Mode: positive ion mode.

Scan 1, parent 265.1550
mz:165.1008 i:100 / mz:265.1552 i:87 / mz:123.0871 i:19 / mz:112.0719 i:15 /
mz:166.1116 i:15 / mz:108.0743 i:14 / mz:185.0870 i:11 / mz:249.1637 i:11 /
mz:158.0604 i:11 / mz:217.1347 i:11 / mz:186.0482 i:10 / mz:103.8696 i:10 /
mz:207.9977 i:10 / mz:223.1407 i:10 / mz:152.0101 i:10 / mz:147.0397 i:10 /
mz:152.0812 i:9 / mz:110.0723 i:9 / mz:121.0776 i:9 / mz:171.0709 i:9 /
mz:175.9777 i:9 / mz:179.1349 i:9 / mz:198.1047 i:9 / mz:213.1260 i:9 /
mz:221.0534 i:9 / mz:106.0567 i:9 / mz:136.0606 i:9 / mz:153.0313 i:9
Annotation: C14H21N2O3+; most likely C14H20N2O3 as [M+H]+. No structure assigned. A better scan would help confirm this. RT 49 s.
Peak assignments: 121.0776 C7H9N2+ | 153.0313 C6H5N2O3+ | 165.1008 C9H13N2O+ | 213.1260 C10H17N2O3+ | 217.1347 C13H17N2O+ | 265.1552 C14H21N2O3+ precursor

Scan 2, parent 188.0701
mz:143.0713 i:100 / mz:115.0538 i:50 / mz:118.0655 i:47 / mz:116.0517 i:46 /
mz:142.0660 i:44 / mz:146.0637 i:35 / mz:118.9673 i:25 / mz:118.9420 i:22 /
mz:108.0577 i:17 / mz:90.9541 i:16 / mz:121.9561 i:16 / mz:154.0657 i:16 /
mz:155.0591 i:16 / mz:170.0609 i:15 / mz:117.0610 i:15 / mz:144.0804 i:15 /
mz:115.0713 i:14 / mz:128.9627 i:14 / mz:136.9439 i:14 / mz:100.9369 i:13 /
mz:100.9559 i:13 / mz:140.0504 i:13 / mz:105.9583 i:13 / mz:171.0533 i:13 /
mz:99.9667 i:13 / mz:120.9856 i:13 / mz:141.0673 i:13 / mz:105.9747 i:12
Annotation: Ion formula C11H10NO2+; adduct and structure open. Much of the strong signal is not assigned to this ion. RT 63 s.

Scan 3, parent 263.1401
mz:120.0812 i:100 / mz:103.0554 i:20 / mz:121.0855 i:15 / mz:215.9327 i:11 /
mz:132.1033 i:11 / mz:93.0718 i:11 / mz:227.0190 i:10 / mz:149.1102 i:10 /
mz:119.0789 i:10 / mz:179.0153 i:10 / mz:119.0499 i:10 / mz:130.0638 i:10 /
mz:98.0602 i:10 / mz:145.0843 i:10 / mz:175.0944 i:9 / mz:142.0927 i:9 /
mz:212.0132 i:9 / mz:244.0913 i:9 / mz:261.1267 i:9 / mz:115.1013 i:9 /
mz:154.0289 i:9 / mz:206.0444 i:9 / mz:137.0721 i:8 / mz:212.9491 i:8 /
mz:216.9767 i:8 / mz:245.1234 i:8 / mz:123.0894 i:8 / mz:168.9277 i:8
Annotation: Tentative composition C14H19N2O3+. Likely class: Carboxylic acids and derivatives. RT 117 s.
Peak assignments: 93.0718 C7H9+ | 98.0602 C5H8NO+ | 103.0554 C8H7+ | 119.0499 C8H7O+ | 120.0812 C8H10N+ | 130.0638 C9H8N+ | 132.1033 C6H14NO2+ | 137.0721 C7H9N2O+ | 145.0843 C7H13O3+

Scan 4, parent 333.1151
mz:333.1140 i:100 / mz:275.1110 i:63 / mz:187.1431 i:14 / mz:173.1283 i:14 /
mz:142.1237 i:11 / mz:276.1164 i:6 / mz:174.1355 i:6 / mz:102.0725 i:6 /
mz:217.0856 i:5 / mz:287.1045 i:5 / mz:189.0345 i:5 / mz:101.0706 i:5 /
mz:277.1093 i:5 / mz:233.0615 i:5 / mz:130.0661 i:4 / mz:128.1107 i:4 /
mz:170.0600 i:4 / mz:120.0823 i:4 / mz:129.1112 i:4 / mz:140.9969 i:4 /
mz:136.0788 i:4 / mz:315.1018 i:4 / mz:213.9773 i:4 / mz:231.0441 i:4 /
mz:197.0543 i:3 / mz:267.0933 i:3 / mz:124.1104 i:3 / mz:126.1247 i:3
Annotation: Small ions: 101.0706 C4H9N2O+. RT 148 s.

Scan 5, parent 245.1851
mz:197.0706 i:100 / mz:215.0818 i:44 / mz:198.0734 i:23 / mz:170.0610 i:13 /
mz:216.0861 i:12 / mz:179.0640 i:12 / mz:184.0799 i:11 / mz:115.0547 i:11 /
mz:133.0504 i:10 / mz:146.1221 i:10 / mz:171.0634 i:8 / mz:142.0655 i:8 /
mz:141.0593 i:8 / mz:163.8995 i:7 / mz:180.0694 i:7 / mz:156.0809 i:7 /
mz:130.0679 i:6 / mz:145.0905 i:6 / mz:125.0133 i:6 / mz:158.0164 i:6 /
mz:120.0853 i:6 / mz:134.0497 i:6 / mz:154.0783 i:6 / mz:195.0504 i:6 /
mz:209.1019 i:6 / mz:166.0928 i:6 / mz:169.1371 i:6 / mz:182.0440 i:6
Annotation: Tentative composition C12H25N2O3+. A better scan would help confirm this. Much of the strong signal is not assigned to this ion. RT 158 s.

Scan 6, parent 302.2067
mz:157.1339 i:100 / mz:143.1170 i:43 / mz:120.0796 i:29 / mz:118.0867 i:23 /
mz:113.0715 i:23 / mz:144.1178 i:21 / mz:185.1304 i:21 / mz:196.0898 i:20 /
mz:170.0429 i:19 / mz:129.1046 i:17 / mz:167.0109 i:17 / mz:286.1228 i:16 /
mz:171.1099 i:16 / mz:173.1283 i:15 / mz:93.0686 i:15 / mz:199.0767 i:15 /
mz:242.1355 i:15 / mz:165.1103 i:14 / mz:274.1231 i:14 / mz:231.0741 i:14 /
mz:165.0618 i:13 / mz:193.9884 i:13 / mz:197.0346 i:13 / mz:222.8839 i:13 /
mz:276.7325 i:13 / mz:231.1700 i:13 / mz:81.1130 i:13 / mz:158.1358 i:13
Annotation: Tentative composition C14H28N3O4+. A better scan would help confirm this. Much of the strong signal is not assigned to this ion. RT 159 s.

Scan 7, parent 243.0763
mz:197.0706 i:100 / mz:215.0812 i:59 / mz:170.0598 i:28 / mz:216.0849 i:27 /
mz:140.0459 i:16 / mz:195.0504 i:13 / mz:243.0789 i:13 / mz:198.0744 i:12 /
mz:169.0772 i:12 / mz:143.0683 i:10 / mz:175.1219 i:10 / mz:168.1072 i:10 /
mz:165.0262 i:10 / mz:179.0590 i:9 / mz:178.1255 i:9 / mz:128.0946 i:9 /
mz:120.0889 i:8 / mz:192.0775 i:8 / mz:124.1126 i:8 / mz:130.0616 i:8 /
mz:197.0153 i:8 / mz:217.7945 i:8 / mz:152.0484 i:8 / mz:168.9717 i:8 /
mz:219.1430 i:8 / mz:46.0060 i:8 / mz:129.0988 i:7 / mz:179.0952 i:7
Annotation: C13H11N2O3+; most likely C13H10N2O3 as [M+H]+. No structure assigned. RT 166 s.
Peak assignments: 152.0484 C11H6N+ | 169.0772 C11H9N2+ | 170.0598 C11H8NO+ | 179.0590 C12H7N2+ | 197.0706 C12H9N2O+ | 215.0812 C12H11N2O2+ | 243.0789 C13H11N2O3+ precursor

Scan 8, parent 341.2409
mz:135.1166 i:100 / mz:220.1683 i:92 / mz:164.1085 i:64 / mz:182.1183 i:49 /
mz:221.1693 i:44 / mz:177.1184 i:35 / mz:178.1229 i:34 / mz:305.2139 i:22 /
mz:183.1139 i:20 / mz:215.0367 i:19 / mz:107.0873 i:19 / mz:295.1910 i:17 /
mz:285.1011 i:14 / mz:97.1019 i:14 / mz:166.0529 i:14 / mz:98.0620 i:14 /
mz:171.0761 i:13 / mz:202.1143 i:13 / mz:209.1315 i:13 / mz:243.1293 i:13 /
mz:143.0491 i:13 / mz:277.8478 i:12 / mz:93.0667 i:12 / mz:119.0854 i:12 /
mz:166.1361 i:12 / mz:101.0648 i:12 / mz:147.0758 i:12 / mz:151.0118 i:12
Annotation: Tentative formulas, best first: C18H33N2O4+ (score 0.09, explains 65%). Small ions: 107.0873 C8H11+, 97.1019 C7H13+. RT 167 s.

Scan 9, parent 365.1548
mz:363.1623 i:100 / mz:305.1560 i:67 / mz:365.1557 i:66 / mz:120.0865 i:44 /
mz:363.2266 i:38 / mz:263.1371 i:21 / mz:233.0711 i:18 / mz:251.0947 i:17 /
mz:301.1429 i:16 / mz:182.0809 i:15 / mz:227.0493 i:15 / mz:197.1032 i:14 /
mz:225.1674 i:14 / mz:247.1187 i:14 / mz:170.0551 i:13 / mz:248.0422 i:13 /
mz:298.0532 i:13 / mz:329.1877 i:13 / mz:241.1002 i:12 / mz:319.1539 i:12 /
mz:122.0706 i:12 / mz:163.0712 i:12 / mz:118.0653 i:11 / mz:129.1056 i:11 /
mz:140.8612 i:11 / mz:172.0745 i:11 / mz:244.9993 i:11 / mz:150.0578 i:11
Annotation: Tentative composition C14H30KO8+. Another ion of the same compound would help confirm this. Much of the strong signal is not assigned to this ion. RT 174 s.

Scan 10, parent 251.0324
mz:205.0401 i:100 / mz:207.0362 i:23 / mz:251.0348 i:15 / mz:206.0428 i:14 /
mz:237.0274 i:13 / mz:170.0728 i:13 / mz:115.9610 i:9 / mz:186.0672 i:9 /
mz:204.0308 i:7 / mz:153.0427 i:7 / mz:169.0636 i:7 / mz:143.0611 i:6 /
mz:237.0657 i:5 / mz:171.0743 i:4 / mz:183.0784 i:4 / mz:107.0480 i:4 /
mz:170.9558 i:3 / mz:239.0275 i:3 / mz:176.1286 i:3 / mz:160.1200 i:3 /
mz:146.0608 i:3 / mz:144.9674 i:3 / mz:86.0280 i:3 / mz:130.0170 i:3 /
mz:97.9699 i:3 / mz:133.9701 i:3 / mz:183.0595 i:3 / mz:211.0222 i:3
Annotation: Tentative composition C10H8ClN4O2+. RT 176 s.

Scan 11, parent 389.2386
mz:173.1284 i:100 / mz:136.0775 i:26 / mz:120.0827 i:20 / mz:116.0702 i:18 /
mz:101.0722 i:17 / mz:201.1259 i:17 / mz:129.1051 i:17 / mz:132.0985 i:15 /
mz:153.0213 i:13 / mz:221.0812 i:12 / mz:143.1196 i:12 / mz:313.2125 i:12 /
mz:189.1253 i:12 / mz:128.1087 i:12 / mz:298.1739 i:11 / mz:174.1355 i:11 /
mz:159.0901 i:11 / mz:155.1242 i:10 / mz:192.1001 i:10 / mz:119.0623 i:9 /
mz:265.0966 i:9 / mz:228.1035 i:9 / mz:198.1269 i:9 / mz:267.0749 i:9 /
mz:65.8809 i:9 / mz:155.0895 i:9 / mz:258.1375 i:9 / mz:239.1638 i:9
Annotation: Neutral losses: C3H9NO2 to 298.1739. Small ions: 143.1196 C7H15N2O+, 128.1087 C7H14NO+, 116.0702 C5H10NO2+, 101.0722 C4H9N2O+. RT 186 s.

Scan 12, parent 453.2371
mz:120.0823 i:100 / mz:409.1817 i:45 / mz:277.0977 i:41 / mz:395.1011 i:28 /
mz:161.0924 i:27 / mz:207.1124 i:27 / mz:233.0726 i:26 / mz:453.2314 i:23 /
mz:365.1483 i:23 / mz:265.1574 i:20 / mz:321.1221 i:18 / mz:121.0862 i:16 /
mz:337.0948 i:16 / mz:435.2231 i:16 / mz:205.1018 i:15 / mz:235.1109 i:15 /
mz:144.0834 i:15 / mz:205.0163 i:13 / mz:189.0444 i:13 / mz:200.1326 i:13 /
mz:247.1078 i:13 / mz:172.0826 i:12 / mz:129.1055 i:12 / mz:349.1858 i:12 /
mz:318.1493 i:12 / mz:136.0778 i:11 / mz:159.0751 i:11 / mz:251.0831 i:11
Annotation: Tentative composition C21H33N4O7+. A better scan would help confirm this. RT 200 s.
Ranked candidates for C21H32N4O7 [M+H]+: CC(C)C(NC(=O)C(Cc1ccccc1)NC(=O)C(CO)NC(=O)C(N)C(C)O)C(=O)O (in silico): 0.10 | not listed: 0.90
Peak assignments: 120.0823 C8H10N+ | 159.0751 C6H11N2O3+ | 161.0924 C6H13N2O3+ | 205.1018 C16H13+ | 207.1124 C11H15N2O2+ | 233.0726 C15H9N2O+ | 235.1109 C17H15O+ | 247.1078 C13H15N2O3+ | 349.1858 C17H25N4O4+ | 365.1483 C16H21N4O6+ | 435.2231 C21H31N4O6+ | 453.2314 C21H33N4O7+ precursor

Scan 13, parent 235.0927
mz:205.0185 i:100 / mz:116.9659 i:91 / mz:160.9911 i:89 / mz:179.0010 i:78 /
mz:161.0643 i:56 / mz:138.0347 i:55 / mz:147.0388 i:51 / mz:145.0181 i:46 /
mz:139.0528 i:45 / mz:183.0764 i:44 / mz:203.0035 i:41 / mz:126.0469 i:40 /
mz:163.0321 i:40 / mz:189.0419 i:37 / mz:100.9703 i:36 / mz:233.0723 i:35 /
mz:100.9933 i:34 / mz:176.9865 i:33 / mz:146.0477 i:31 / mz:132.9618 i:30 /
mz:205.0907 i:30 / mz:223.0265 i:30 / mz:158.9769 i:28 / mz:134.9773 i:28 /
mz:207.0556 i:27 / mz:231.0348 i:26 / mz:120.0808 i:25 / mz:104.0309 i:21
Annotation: Reads as iron adduct ion (FeC11H19N2+). A better scan would help confirm this. RT 210 s.

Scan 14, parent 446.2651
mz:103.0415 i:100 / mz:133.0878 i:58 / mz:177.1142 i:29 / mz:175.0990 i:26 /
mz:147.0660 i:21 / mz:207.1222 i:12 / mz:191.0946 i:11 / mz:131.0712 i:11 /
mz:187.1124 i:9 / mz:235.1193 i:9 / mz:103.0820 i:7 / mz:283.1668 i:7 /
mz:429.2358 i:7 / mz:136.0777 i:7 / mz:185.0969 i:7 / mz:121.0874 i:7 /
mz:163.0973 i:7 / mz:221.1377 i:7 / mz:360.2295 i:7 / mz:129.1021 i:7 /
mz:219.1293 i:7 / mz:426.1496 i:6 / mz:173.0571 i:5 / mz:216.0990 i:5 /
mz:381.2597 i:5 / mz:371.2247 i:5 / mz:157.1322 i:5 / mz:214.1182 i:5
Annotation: Tentative formulas, best first: C24H36N3O5+ (score 0.60, explains 93%). Top candidate: [M+H]+ of C24H35N3O5. Assuming C24H36N3O5+: fragment formulas: 429.2358 C24H33N2O5+, 371.2247 C23H31O4+, 360.2295 C20H30N3O3+, 216.0990 C8H14N3O4+, 214.1182 C9H16N3O3+, 207.1222 C9H19O5+, 187.1124 C13H15O+, 185.0969 C13H13O+, 173.0571 C6H9N2O4+, 163.0973 C7H15O4+, 157.1322 C8H17N2O+, 147.0660 C6H11O4+, 131.0712 C6H11O3+, 129.1021 C6H13N2O+, 121.0874 C5H13O3+. RT 212 s.

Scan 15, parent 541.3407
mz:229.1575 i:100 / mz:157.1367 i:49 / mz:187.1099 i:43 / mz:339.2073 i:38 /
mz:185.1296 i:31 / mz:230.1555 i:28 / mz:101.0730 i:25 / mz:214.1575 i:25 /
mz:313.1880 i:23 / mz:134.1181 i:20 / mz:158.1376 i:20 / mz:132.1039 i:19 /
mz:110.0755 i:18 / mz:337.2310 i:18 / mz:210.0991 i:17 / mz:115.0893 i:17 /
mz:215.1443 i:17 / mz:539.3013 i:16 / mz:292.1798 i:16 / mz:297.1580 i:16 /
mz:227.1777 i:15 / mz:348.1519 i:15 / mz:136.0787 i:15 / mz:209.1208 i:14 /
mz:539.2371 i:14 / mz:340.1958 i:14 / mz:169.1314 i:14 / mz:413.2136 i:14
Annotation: Small ions: 134.1181 C6H16NO2+, 132.1039 C6H14NO2+. RT 215 s.

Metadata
Source: Homo sapiens
Instrument: maXis
Study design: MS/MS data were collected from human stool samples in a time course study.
Material: stool
Method: maXis instrument, MS/MS
Project: Human Stool Study from Human Stool
Keywords: Human, Time Course, Stool
